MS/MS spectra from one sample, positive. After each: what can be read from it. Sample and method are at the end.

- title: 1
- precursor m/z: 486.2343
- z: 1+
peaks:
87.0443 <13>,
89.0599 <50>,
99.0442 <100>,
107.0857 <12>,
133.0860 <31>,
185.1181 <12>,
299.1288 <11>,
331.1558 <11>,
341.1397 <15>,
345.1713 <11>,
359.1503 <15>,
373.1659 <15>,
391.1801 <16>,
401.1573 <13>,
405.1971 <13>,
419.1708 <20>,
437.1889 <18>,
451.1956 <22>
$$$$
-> C23H36NO10+; most likely C23H32O10 as [M+NH4]+. No structure assigned. (p = 0.85). Observed at 7.5 min.
Peak assignments: m/z 87.0443 C4H7O2+; m/z 89.0599 C4H9O2+; m/z 99.0442 C5H7O2+; m/z 107.0857 C8H11+; m/z 133.0860 C6H13O3+; m/z 185.1181 C10H17O3+; m/z 341.1397 C20H21O5+; m/z 345.1713 C20H25O5+; m/z 359.1503 C20H23O6+; m/z 373.1659 C21H25O6+; m/z 419.1708 C22H27O8+ (loss of CH9NO2); m/z 451.1956 C23H31O9+ (loss of H2O + NH3)

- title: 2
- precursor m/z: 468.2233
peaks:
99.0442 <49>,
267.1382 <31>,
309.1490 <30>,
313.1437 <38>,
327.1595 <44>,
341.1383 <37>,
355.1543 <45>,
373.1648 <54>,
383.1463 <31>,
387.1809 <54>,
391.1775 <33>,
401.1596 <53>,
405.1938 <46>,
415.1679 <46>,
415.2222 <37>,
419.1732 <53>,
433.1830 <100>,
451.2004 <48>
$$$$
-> Ion formula C23H34NO9+; adduct and structure open. (p = 1.00). Observed at 7.2 min.
Peak assignments: m/z 99.0442 C5H7O2+; m/z 309.1490 C20H21O3+; m/z 327.1595 C20H23O4+; m/z 341.1383 C20H21O5+; m/z 355.1543 C21H23O5+; m/z 373.1648 C21H25O6+ (loss of C2H9NO3); m/z 387.1809 C22H27O6+ (loss of CH7NO3); m/z 401.1596 C22H25O7+ (loss of CH9NO2); m/z 415.2222 C20H33NO8+•

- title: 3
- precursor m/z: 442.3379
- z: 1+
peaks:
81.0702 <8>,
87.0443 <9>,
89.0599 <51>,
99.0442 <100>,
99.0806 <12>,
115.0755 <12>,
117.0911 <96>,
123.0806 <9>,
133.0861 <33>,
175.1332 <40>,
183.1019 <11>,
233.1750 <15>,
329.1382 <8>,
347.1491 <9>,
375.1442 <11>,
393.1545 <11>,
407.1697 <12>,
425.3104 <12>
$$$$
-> Tentatively PPG (7), CC(O)COC(C)COC(C)COC(C)COC(C)COC(C)COC(C)CO or a related isomer (C21H44O8, [M+NH4]+). (p = 0.56). Observed at 7.2 min.
Peak assignments: m/z 81.0702 C6H9+; m/z 87.0443 C4H7O2+; m/z 89.0599 C4H9O2+; m/z 99.0442 C5H7O2+; m/z 99.0806 C6H11O+; m/z 115.0755 C6H11O2+; m/z 117.0911 C6H13O2+; m/z 123.0806 C8H11O+; m/z 133.0861 C6H13O3+; m/z 175.1332 C9H19O3+; m/z 183.1019 C10H15O3+; m/z 233.1750 C12H25O4+; m/z 425.3104 C21H45O8+ (loss of NH3)
Ranked candidates for C21H44O8 [M+NH4]+: PPG (7), CC(O)COC(C)COC(C)COC(C)COC(C)COC(C)COC(C)CO: 0.08; OCCCOCCCOCCCOCCCOCCCOCCCOCCCO: 0.03; not listed: 0.89

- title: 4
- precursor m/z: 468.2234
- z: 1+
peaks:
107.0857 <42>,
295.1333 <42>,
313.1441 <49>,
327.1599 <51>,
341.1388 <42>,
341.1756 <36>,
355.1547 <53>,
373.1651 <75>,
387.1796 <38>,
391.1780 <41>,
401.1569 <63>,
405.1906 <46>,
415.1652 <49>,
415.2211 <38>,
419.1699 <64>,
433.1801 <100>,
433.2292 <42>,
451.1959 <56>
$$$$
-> Ion formula C23H34NO9+; adduct and structure open. (p = 1.00). Observed at 7.6 min.
Peak assignments: m/z 107.0857 C8H11+; m/z 327.1599 C20H23O4+; m/z 341.1388 C20H21O5+; m/z 341.1756 C21H25O4+; m/z 355.1547 C21H23O5+; m/z 373.1651 C21H25O6+ (loss of C2H9NO3); m/z 387.1796 C22H27O6+ (loss of CH7NO3); m/z 405.1906 C22H29O7+ (loss of CH5NO2); m/z 415.2211 C20H33NO8+•; m/z 419.1699 C22H27O8+ (loss of CH7NO); m/z 451.1959 C23H31O9+ (loss of NH3)

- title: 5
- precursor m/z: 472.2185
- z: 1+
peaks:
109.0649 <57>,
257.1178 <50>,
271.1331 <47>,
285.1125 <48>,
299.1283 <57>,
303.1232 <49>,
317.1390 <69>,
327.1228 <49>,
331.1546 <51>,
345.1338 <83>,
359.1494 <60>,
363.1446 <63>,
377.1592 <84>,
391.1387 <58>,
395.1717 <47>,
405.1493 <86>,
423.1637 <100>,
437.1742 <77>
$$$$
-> C22H34NO10+; most likely C22H30O10 as [M+NH4]+. No structure assigned. (p = 0.95). Observed at 7.7 min.
Peak assignments: m/z 109.0649 C7H9O+; m/z 257.1178 C16H17O3+; m/z 327.1228 C19H19O5+; m/z 331.1546 C19H23O5+; m/z 345.1338 C19H21O6+; m/z 359.1494 C20H23O6+; m/z 363.1446 C19H23O7+; m/z 377.1592 C20H25O7+ (loss of C2H9NO3); m/z 391.1387 C20H23O8+ (loss of C2H11NO2); m/z 395.1717 C20H27O8+ (loss of C2H7NO2)

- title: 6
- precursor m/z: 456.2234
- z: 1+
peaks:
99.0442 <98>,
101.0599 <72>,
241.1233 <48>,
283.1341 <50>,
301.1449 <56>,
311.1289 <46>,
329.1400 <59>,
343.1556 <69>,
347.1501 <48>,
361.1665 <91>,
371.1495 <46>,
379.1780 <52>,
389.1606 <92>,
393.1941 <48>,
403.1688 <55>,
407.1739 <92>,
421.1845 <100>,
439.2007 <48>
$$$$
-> C22H34NO9+; most likely C22H30O9 as [M+NH4]+. No structure assigned. (p = 0.95). Observed at 7.5 min.
Peak assignments: m/z 99.0442 C5H7O2+; m/z 101.0599 C5H9O2+; m/z 241.1233 C16H17O2+; m/z 311.1289 C19H19O4+; m/z 329.1400 C19H21O5+; m/z 343.1556 C20H23O5+; m/z 347.1501 C19H23O6+; m/z 371.1495 C21H23O6+ (loss of CH11NO3); m/z 389.1606 C21H25O7+ (loss of CH9NO2)

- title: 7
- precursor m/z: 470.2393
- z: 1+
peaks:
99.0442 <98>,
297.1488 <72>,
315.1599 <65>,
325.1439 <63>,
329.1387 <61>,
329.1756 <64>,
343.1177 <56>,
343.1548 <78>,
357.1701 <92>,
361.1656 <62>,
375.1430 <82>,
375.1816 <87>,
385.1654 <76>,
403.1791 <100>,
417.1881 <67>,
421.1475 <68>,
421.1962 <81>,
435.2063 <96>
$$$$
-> C23H36NO9+; most likely C23H32O9 as [M+NH4]+. No structure assigned. Observed at 7.7 min.

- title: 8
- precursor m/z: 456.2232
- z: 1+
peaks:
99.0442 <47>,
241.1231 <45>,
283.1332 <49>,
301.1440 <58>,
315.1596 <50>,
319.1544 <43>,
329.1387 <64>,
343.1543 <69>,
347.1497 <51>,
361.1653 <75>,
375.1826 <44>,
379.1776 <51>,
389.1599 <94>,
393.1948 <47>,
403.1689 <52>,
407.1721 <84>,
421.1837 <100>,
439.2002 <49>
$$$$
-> Ion formula C22H34NO9+; adduct and structure open. (p = 1.00). Observed at 7.7 min.
Peak assignments: m/z 99.0442 C5H7O2+; m/z 241.1231 C16H17O2+; m/z 315.1596 C19H23O4+; m/z 319.1544 C18H23O5+; m/z 329.1387 C19H21O5+; m/z 343.1543 C20H23O5+; m/z 347.1497 C19H23O6+; m/z 361.1653 C20H25O6+ (loss of C2H9NO3); m/z 389.1599 C21H25O7+ (loss of CH9NO2); m/z 407.1721 C21H27O8+ (loss of CH7NO)

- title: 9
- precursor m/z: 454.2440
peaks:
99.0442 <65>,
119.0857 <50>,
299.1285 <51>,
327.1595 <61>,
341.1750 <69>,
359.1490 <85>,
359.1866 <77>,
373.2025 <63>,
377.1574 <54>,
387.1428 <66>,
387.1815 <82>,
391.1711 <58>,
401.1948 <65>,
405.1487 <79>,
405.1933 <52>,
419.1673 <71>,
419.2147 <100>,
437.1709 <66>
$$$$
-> C23H36NO8+; most likely C23H32O8 as [M+NH4]+. No structure assigned. (p = 0.94). Observed at 7.8 min.
Peak assignments: m/z 99.0442 C5H7O2+; m/z 119.0857 C9H11+; m/z 327.1595 C20H23O4+; m/z 341.1750 C21H25O4+; m/z 359.1490 C20H23O6+ (loss of C3H13NO2); m/z 359.1866 C21H27O5+ (loss of C2H9NO3); m/z 373.2025 C22H29O5+ (loss of CH7NO3); m/z 387.1815 C22H27O6+ (loss of CH9NO2)

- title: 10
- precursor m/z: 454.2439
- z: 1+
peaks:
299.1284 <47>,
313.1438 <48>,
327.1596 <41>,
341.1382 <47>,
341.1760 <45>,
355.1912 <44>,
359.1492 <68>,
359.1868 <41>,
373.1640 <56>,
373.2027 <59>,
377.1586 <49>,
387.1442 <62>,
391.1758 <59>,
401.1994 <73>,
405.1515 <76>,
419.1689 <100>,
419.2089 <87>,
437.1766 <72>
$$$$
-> C23H36NO8+; most likely C23H32O8 as [M+NH4]+. No structure assigned. Observed at 7.3 min.

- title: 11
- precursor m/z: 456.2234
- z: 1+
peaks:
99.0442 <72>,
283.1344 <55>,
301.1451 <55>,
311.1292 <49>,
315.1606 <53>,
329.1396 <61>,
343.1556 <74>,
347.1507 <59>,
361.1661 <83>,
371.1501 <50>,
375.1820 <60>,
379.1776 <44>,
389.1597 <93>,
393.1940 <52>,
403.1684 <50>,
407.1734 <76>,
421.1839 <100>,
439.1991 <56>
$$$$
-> Ion formula C22H34NO9+; adduct and structure open. (p = 1.00). Observed at 7.6 min.
Peak assignments: m/z 99.0442 C5H7O2+; m/z 311.1292 C19H19O4+; m/z 315.1606 C19H23O4+; m/z 329.1396 C19H21O5+; m/z 343.1556 C20H23O5+; m/z 347.1507 C19H23O6+; m/z 361.1661 C20H25O6+ (loss of C2H9NO3); m/z 371.1501 C21H23O6+ (loss of CH11NO3); m/z 375.1820 C21H27O6+ (loss of CH7NO3); m/z 389.1597 C21H25O7+ (loss of CH9NO2)

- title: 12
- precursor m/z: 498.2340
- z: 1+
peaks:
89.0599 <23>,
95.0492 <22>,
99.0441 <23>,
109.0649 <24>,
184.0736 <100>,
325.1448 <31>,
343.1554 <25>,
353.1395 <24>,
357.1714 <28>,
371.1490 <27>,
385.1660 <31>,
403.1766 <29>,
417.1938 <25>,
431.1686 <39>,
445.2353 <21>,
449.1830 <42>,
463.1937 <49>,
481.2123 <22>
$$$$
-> Fragments with one fitting formula: 109.0649 C7H9O+, 99.0441 C5H7O2+, 95.0492 C6H7O+, 89.0599 C4H9O2+. Commonly read as 89.0599 (polyethylene glycol unit), though other structures fit. Observed at 7.4 min.

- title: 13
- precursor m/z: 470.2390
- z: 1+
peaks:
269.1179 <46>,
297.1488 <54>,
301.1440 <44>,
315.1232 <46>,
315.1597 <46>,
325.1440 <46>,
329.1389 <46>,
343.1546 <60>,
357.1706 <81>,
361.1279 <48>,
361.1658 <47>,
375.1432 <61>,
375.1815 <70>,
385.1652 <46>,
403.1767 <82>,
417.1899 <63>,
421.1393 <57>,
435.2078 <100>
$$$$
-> C23H36NO9+; most likely C23H32O9 as [M+NH4]+. No structure assigned. (p = 0.96). Observed at 7.5 min.
Peak assignments: m/z 325.1440 C20H21O4+; m/z 343.1546 C20H23O5+; m/z 357.1706 C21H25O5+; m/z 361.1658 C20H25O6+; m/z 375.1432 C20H23O7+ (loss of C3H13NO2); m/z 375.1815 C21H27O6+ (loss of C2H9NO3); m/z 385.1652 C22H25O6+ (loss of CH11NO3); m/z 403.1767 C22H27O7+ (loss of CH9NO2); m/z 417.1899 C23H29O7+ (loss of 2 H2O + NH3)

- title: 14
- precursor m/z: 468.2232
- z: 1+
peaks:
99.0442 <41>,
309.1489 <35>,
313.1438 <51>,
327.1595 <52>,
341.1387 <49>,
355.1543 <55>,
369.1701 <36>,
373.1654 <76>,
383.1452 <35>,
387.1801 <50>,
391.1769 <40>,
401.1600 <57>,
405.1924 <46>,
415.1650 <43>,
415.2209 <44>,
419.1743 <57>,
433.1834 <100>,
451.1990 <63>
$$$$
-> Ion formula C23H34NO9+; adduct and structure open. (p = 1.00). Observed at 7.3 min.
Peak assignments: m/z 99.0442 C5H7O2+; m/z 309.1489 C20H21O3+; m/z 327.1595 C20H23O4+; m/z 341.1387 C20H21O5+; m/z 355.1543 C21H23O5+; m/z 369.1701 C22H25O5+ (loss of CH9NO4); m/z 373.1654 C21H25O6+ (loss of C2H9NO3); m/z 387.1801 C22H27O6+ (loss of CH7NO3); m/z 391.1769 C21H27O7+ (loss of C2H7NO2); m/z 401.1600 C22H25O7+ (loss of CH9NO2); m/z 405.1924 C22H29O7+ (loss of CH5NO2); m/z 415.2209 C20H33NO8+•

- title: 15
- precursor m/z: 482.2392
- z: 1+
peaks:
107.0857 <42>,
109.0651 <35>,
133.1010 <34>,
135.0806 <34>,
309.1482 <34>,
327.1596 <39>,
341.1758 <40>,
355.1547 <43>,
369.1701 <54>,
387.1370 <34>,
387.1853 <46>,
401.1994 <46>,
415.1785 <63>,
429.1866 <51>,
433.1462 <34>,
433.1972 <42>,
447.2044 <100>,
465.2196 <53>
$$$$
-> Ion formula C24H36NO9+; adduct and structure open. (p = 1.00). Observed at 7.5 min.
Peak assignments: m/z 107.0857 C8H11+; m/z 109.0651 C7H9O+; m/z 133.1010 C10H13+; m/z 135.0806 C9H11O+; m/z 341.1758 C21H25O4+; m/z 355.1547 C21H23O5+; m/z 369.1701 C22H25O5+

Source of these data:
Source given for the study: environmental samples
Acquired on: Q Exactive
Study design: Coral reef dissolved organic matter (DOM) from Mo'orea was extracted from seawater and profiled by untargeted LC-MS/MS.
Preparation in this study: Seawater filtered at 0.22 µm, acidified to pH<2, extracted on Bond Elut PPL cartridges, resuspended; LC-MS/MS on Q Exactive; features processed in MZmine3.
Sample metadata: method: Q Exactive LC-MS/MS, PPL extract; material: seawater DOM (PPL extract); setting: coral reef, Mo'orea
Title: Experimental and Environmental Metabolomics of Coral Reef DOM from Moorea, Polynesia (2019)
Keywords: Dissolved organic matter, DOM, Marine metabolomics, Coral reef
